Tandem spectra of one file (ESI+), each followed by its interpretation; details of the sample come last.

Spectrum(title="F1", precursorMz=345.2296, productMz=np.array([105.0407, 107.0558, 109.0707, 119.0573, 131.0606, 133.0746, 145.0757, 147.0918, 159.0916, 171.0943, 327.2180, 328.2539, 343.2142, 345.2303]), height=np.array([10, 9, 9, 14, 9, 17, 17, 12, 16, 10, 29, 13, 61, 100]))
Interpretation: Losses from the precursor: H2O to 327.2180. Small ions: 145.0757 C9H9N2+, 131.0606 C8H7N2+. Observed at 3.7 min.

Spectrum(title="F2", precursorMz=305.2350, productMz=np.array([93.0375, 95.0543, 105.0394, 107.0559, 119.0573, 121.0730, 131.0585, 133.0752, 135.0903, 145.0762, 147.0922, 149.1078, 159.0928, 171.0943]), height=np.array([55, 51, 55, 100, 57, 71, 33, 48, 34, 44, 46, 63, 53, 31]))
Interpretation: Small ions: 149.1078 C9H13N2+, 145.0762 C9H9N2+. Observed at 3.8 min.

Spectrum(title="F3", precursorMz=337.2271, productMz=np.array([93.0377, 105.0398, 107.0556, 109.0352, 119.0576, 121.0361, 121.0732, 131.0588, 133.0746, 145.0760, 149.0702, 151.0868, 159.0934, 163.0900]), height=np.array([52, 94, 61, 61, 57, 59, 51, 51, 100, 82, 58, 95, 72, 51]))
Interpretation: Tentative composition C22H29N2O+. A better scan would help confirm this. Some main peaks are unassigned, so the spectrum may be mixed. Observed at 3.7 min.

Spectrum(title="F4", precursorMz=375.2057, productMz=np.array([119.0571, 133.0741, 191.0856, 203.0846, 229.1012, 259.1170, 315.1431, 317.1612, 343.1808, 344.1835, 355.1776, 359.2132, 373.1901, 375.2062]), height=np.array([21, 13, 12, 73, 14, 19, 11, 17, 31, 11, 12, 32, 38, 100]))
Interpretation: No annotation. Observed at 3.5 min.

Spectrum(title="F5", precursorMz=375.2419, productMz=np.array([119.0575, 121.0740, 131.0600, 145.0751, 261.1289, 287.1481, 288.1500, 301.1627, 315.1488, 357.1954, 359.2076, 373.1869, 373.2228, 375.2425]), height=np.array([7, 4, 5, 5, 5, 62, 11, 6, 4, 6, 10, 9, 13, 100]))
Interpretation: Small ions: 131.0600 C8H7N2+. Observed at 4.0 min.

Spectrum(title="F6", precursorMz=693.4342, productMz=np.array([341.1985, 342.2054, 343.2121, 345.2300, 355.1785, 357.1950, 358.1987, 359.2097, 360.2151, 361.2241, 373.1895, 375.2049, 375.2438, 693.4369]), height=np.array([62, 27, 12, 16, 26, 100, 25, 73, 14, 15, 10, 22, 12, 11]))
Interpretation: Formula candidates: C37H61N2O10+ 0.11. Observed at 3.7 min.

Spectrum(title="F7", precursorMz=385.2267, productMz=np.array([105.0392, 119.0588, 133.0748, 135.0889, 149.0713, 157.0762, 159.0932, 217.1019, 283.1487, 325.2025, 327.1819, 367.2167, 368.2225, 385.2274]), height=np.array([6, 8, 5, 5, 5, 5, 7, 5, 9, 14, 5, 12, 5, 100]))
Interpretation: Small ions: 157.0762 C10H9N2+. Observed at 4.2 min.

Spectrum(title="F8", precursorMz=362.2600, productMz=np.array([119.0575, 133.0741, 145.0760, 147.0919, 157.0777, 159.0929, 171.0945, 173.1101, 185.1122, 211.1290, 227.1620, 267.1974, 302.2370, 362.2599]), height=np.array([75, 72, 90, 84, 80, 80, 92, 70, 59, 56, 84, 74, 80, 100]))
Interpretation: Losses from the precursor: C2H4O2 to 302.2370. Small ions: 145.0760 C9H9N2+. Observed at 4.0 min.

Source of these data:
Sample origin: Sarcophyton trocheliophorum
Instrument: maXis
Preparation in this study: Dried coral extracted with dichloromethane-methanol (1:1); reverse phase C18 LC, ESI positive, maXis QTOF; technical replicates and duplicate injections; internal standard added.
Latitude and longitude as deposited: 7.31 N, 134.52 E
Material: soft coral crude extract
Setting: KB Channel
Extract: dichloromethane-methanol (1:1)
Method: C18 reverse phase, ESI positive, maXis
Title: Sarcophyton coral samples from Palau
